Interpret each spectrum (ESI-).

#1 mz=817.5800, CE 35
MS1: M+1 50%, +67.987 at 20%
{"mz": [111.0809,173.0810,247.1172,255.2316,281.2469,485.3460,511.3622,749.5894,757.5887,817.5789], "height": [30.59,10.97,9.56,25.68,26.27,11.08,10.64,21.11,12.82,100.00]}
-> Ion C46H82NaO10-, likely [M-H+HCOONa]- of C45H82O8; structure open. Another ion of the same compound would help confirm this. It comes off at 8.2 min.

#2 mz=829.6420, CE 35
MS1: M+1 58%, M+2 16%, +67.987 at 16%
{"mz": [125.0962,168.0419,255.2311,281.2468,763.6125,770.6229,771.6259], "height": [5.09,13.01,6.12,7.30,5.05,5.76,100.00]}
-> Best ion formula, uncertain: C46H90N2O8P-. It comes off at 8.2 min.

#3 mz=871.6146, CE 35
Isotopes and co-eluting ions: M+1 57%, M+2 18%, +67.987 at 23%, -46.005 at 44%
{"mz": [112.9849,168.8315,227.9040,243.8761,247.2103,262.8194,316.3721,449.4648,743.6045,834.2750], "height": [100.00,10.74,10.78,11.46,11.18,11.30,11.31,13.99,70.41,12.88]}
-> Best ion formula, uncertain: C45H89N2NaO10P-. Another ion of the same compound would help confirm this. It comes off at 8.3 min.

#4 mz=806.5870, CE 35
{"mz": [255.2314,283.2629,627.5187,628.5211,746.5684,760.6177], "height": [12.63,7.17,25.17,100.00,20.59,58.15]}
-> Probably PC 34:0, C42H84NO8P, as [M+HCOO]-. A better scan would help confirm this. The spectrum may be mixed. It comes off at 8.2 min.

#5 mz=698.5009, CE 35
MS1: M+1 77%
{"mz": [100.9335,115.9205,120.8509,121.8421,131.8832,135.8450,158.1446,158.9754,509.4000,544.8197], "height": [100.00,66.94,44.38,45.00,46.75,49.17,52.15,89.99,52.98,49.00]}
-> Likely inorganic or metal-containing ion. It comes off at 8.1 min.

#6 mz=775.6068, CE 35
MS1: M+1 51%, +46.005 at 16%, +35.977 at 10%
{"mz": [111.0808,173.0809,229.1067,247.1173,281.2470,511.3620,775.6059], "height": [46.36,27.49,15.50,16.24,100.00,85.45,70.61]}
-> Best ion formula, uncertain: C47H83O8-. It comes off at 8.3 min.

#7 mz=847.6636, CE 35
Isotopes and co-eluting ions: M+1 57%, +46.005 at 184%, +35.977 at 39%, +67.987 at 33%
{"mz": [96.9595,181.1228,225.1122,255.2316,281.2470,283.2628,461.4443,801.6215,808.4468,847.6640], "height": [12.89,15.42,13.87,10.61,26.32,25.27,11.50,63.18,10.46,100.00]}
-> Neutral losses: C2H6O to 801.6215. Formula: undetermined. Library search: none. It comes off at 8.1 min.

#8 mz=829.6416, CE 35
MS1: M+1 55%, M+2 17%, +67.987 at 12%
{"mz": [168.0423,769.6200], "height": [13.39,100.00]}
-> Neutral losses: C2H4O2 to 769.6200. Main product ions: 769.6200 C44H86N2O6P-, 168.0423 C4H11NO4P-. Probably SM 40:2;O2, C45H89N2O6P, as [M+HCOO]-. It comes off at 8.3 min.

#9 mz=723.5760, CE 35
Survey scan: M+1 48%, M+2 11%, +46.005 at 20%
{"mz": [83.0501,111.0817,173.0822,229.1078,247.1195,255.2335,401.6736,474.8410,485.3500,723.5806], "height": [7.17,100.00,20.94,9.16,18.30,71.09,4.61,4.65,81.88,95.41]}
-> Formula: undetermined. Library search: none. It comes off at 8.1 min.

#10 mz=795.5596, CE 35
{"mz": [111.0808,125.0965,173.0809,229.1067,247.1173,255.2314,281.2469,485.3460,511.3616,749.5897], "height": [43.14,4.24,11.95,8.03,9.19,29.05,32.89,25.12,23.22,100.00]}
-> Formula: undetermined. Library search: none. The spectrum may be mixed. It comes off at 8.1 min.

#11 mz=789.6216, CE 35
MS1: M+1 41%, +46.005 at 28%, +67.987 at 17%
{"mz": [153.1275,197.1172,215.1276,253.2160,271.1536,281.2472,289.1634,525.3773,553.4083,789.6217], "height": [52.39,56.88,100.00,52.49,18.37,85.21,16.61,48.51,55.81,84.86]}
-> Peaks explained: 281.2472 C18H33O2-, 215.1276 C11H19O4-. Best ion formula, uncertain: C48H85O8-. It comes off at 8.1 min.

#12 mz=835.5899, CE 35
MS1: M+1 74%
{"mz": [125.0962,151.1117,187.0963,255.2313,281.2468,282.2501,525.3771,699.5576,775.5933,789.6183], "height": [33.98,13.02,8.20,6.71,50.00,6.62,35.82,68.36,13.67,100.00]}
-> Formula: undetermined. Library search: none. It comes off at 8.3 min.

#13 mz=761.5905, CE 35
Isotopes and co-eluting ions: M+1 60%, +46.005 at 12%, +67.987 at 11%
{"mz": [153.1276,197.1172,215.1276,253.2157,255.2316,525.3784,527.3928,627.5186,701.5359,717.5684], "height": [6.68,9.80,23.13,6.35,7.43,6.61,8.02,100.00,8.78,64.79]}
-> Best ion formula, uncertain: C46H81O8-. It comes off at 8.1 min.

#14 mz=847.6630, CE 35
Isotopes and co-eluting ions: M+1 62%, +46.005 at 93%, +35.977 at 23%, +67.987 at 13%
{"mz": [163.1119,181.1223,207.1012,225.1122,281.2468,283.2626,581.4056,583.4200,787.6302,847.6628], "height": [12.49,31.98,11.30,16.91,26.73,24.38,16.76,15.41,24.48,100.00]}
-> Main product ions: 283.2626 C18H35O2-, 281.2468 C18H33O2-, 181.1223 C11H17O2-. Best ion formula, uncertain: C51H91O9-. It comes off at 8.0 min.

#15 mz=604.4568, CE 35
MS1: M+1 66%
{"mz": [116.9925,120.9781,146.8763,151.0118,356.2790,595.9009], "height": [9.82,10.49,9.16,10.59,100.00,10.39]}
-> Candidate ion formulas, none certain: C36H62NO6-, score 0.60. If right, neutral C36H63NO6, [M-H]-. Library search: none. It comes off at 8.0 min.

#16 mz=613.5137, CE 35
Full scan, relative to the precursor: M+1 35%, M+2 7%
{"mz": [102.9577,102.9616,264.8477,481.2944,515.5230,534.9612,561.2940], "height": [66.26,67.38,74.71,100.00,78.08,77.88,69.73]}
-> Likely inorganic or metal-containing ion. It comes off at 8.2 min.

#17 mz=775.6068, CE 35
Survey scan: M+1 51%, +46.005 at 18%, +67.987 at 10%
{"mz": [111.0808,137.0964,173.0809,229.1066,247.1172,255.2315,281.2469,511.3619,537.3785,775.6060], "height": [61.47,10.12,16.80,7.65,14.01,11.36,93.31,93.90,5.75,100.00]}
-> Best ion formula, uncertain: C47H83O8-. It comes off at 8.2 min.

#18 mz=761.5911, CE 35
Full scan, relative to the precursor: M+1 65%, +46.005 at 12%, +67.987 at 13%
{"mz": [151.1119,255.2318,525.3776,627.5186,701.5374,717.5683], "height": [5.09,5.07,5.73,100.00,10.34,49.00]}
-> Best ion formula, uncertain: C46H81O8-. This spectrum alone may not be enough to confirm it. It comes off at 8.2 min.

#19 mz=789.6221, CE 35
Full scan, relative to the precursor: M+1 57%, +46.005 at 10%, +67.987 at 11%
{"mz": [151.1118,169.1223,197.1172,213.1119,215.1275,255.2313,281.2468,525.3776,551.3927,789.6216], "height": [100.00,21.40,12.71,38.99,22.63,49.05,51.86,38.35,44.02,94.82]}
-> Best ion formula, uncertain: C48H85O8-. It comes off at 8.2 min.

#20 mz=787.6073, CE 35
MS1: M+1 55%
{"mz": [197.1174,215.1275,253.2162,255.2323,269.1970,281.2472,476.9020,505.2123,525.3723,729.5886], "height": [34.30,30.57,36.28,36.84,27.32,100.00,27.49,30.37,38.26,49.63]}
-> Best ion formula, uncertain: C48H83O8-. It comes off at 8.0 min.

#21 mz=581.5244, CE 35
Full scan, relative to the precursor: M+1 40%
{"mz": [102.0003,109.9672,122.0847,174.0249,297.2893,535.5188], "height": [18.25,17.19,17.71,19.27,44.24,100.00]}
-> Neutral losses: CH2O2 to 535.5188. Peaks explained: 535.5188 C34H67N2O2-, 297.2893 C18H37N2O-. Best ion formula, uncertain: C35H69N2O4-. Likely class: Fatty Acyls. It comes off at 8.1 min.

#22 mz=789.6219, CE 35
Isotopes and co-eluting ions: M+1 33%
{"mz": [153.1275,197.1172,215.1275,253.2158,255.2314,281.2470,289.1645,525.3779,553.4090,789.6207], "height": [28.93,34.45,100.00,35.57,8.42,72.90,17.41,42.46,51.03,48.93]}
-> Assigned ions: 553.4090 C32H57O7-, 525.3779 C30H53O7-, 281.2470 C18H33O2-, 253.2158 C16H29O2-, 215.1275 C11H19O4-, 197.1172 C11H17O3-. Best ion formula, uncertain: C48H85O8-. It comes off at 8.1 min.

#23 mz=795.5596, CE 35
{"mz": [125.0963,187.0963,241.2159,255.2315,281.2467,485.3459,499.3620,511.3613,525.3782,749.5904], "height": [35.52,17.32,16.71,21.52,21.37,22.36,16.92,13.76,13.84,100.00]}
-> Formula: undetermined. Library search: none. The spectrum may be mixed. It comes off at 8.0 min.

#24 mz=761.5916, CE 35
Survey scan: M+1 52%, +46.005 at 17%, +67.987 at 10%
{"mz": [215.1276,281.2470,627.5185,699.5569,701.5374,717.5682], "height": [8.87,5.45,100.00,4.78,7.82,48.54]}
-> Best ion formula, uncertain: C46H81O8-. It comes off at 8.1 min.

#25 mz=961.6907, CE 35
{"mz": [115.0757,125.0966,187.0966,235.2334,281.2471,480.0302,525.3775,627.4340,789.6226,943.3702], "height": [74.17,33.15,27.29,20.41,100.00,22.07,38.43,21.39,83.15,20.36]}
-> Formula: undetermined. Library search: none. The spectrum may be mixed. It comes off at 8.0 min.

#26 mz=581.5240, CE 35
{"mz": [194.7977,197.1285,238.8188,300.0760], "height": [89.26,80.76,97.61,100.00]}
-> Best ion formula, uncertain: C35H69N2O4-. A better scan would help confirm this. Some main peaks are unassigned, so the spectrum may be mixed. It comes off at 8.0 min.

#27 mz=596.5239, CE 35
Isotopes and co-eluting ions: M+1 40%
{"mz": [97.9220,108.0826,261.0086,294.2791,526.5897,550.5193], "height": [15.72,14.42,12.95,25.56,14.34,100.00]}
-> Ion formula C36H70NO5-; adduct and structure open. It comes off at 8.3 min.

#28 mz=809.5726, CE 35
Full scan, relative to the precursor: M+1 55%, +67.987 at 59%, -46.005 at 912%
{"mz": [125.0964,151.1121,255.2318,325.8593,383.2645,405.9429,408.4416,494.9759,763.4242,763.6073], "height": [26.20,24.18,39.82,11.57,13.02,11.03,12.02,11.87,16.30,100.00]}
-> Formula: undetermined. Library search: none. It comes off at 8.2 min.

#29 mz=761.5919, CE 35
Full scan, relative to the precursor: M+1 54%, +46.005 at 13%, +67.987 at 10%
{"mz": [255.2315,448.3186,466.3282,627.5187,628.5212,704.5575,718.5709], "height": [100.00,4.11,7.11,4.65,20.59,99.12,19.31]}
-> Best ion formula, uncertain: C46H81O8-. It comes off at 8.0 min.

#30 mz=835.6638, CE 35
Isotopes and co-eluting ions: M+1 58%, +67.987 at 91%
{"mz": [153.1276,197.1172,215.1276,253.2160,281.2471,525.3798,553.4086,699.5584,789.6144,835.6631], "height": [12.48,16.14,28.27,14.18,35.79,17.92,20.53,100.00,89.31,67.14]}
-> Fragments: 553.4086 C32H57O7-, 281.2471 C18H33O2-, 253.2160 C16H29O2-, 215.1276 C11H19O4-, 197.1172 C11H17O3-, 153.1276 C10H17O-. Best ion formula, uncertain: C50H91O9-. It comes off at 8.2 min.

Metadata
Organism or sample type: Homo sapiens
Instrument: Obitrap ID-X Tribrid
Decomposition stage: Fresh
Clinical group: deceased body donor
Material: tibial bone
Time: 2-10 days (fresh, pre-placement)
Method: HILIC, negative ESI, metabolomics
Data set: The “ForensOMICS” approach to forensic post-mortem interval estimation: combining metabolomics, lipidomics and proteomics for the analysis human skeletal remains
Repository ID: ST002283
